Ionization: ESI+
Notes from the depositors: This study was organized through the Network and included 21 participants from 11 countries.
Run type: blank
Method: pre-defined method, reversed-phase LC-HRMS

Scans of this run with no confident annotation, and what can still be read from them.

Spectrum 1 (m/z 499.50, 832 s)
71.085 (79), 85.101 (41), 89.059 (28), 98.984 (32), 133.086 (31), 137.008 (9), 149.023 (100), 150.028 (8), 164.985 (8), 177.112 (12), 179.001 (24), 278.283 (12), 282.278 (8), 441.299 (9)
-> Low-mass fragments fit 133.086 C6H13O3+, 85.101 C6H13+. Often a marker: 133.086 (polyethylene glycol unit); isomers are possible. Formula: undetermined. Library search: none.

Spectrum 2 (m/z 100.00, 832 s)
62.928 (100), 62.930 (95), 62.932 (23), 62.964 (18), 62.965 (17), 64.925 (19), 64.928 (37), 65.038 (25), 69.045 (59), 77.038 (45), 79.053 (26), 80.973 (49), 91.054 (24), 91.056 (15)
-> Formula: undetermined. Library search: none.

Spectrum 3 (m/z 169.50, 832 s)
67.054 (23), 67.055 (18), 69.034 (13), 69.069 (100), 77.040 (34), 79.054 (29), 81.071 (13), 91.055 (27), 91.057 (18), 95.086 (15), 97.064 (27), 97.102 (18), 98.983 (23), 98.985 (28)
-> Formula: undetermined. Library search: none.

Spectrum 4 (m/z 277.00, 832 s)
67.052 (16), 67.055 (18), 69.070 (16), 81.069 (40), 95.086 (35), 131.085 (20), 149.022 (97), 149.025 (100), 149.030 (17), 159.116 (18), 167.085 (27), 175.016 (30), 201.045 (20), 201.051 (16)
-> Low-mass fragments fit 69.070 C5H9+, 67.055 C5H7+. Formula: undetermined. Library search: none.

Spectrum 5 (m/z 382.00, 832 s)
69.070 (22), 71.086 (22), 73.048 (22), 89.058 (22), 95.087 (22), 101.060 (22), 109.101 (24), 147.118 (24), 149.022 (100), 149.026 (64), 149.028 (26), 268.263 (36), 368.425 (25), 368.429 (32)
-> Low-mass fragments fit 109.101 C8H13+, 101.060 C5H9O2+, 71.086 C5H11+, 69.070 C5H9+. Formula: undetermined. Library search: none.

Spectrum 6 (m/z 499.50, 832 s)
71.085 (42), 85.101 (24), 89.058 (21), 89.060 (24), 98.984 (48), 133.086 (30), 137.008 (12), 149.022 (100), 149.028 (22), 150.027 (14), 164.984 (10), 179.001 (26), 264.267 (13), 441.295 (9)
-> Low-mass fragments fit 133.086 C6H13O3+, 89.060 C4H9O2+, 85.101 C6H13+. Often a marker: 133.086 (polyethylene glycol unit), 89.060 (polyethylene glycol unit); isomers are possible. Formula: undetermined. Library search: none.

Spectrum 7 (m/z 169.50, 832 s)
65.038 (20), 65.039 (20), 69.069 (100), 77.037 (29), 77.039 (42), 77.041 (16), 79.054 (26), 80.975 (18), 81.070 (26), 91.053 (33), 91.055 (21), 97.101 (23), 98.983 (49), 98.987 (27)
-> Formula: undetermined. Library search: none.

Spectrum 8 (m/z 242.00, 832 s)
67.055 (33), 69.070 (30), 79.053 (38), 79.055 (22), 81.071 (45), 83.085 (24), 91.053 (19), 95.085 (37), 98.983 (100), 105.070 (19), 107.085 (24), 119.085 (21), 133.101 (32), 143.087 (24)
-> Formula: undetermined. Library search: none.

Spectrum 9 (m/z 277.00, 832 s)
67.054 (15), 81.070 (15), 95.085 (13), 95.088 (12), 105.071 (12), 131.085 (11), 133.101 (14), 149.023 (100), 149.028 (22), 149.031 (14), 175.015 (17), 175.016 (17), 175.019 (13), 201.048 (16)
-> Formula: undetermined. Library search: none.

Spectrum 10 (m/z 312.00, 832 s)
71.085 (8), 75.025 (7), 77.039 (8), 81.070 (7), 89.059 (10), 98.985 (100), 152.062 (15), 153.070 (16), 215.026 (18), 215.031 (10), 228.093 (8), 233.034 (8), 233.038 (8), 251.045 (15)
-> Low-mass fragments fit 81.070 C6H9+, 77.039 C6H5+. Formula: undetermined. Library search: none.

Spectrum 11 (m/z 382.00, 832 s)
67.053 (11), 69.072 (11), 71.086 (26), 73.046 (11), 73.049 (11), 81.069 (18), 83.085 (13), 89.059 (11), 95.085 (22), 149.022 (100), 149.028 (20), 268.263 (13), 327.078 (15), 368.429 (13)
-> Low-mass fragments fit 71.086 C5H11+. Formula: undetermined. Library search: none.

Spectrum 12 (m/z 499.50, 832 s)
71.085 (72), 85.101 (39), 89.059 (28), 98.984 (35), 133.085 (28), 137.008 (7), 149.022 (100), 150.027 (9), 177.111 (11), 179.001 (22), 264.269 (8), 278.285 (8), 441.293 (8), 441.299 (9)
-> Low-mass fragments fit 85.101 C6H13+. Formula: undetermined. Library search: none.

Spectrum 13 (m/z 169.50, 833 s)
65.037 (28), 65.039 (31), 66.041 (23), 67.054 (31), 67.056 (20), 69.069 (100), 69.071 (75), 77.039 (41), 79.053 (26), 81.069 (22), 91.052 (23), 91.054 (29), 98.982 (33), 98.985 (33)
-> Formula: undetermined. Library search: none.

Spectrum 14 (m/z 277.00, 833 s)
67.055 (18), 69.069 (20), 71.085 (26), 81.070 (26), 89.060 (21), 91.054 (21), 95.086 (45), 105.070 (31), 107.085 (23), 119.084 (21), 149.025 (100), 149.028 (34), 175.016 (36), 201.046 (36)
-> Low-mass fragments fit 91.054 C7H7+. Often a marker: 91.054 (benzyl or tropylium); isomers are possible. Formula: undetermined. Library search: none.

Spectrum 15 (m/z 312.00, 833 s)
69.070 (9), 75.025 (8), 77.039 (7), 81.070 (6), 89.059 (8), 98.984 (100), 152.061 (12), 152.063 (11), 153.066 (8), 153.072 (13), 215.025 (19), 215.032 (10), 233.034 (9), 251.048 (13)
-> Low-mass fragments fit 81.070 C6H9+, 77.039 C6H5+, 69.070 C5H9+. Formula: undetermined. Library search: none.

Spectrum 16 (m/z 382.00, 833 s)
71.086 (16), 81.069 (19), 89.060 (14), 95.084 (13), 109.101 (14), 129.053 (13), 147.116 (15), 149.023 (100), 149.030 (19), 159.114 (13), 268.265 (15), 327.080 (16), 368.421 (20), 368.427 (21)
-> Low-mass fragments fit 109.101 C8H13+, 89.060 C4H9O2+, 71.086 C5H11+. Formula: undetermined. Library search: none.

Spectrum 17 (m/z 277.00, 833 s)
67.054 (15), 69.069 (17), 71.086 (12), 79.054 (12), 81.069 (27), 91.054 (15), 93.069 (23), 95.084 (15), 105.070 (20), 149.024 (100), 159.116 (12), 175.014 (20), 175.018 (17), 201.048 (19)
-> Low-mass fragments fit 91.054 C7H7+, 79.054 C6H7+, 71.086 C5H11+. Formula: undetermined. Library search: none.

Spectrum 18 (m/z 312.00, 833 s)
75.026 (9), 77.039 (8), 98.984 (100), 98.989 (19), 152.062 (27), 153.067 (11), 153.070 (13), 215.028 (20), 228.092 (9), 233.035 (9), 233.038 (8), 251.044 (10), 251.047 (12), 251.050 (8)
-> Low-mass fragments fit 77.039 C6H5+. Formula: undetermined. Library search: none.

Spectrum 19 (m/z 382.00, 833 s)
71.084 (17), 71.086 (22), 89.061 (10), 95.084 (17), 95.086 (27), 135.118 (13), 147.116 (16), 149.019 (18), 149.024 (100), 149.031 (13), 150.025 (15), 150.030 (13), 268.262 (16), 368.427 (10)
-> Low-mass fragments fit 95.086 C7H11+, 71.086 C5H11+. Formula: undetermined. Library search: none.

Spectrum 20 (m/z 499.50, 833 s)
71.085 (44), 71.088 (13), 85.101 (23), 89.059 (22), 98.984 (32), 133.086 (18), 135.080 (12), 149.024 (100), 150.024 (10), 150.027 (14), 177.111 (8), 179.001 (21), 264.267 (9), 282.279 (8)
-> Low-mass fragments fit 135.080 C9H11O+, 133.086 C6H13O3+, 85.101 C6H13+. Often a marker: 133.086 (polyethylene glycol unit); isomers are possible. Formula: undetermined. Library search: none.

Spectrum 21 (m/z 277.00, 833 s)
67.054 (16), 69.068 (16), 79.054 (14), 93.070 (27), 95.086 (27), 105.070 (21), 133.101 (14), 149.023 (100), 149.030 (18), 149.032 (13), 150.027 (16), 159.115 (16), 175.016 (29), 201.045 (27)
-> Low-mass fragments fit 93.070 C7H9+, 79.054 C6H7+. Formula: undetermined. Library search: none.

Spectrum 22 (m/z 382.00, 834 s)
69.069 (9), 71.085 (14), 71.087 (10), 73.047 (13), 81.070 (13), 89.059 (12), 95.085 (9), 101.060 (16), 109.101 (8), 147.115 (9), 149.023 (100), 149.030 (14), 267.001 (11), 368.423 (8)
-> Low-mass fragments fit 109.101 C8H13+, 101.060 C5H9O2+, 81.070 C6H9+. Formula: undetermined. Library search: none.

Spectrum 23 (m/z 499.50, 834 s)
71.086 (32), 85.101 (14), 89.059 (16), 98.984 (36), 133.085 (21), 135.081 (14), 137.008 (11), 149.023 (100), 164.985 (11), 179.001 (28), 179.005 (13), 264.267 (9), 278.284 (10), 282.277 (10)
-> Low-mass fragments fit 85.101 C6H13+, 71.086 C5H11+. Formula: undetermined. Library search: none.

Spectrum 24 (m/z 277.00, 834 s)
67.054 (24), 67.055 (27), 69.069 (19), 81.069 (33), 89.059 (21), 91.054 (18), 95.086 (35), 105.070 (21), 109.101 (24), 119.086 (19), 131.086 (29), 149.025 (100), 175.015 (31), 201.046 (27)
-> Low-mass fragments fit 91.054 C7H7+. Often a marker: 91.054 (benzyl or tropylium); isomers are possible. Formula: undetermined. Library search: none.

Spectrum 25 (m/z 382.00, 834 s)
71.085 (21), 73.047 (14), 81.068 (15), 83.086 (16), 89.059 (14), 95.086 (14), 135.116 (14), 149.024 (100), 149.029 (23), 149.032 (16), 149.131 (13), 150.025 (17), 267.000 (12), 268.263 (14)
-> Low-mass fragments fit 95.086 C7H11+, 83.086 C6H11+. Formula: undetermined. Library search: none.

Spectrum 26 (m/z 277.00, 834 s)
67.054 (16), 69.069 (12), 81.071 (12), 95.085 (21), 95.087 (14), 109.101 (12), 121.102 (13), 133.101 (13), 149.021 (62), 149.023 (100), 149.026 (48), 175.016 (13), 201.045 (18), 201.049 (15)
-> Formula: undetermined. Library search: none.

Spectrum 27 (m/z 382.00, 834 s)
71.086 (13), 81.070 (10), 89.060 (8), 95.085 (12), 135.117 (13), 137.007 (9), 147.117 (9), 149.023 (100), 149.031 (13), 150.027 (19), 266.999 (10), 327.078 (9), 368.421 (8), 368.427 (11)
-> Low-mass fragments fit 147.117 C11H15+, 135.117 C10H15+, 89.060 C4H9O2+, 81.070 C6H9+, 71.086 C5H11+. Formula: undetermined. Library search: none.

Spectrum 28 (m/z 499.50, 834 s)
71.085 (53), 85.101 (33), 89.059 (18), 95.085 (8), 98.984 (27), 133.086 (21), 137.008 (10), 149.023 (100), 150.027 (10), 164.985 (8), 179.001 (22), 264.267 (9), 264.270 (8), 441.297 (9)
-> Low-mass fragments fit 133.086 C6H13O3+, 85.101 C6H13+. Often a marker: 133.086 (polyethylene glycol unit); isomers are possible. Formula: undetermined. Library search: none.

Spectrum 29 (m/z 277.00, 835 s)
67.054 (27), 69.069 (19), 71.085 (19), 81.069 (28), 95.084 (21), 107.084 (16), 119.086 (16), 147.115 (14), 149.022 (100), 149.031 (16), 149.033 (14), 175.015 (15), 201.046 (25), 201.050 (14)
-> Formula: undetermined. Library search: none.
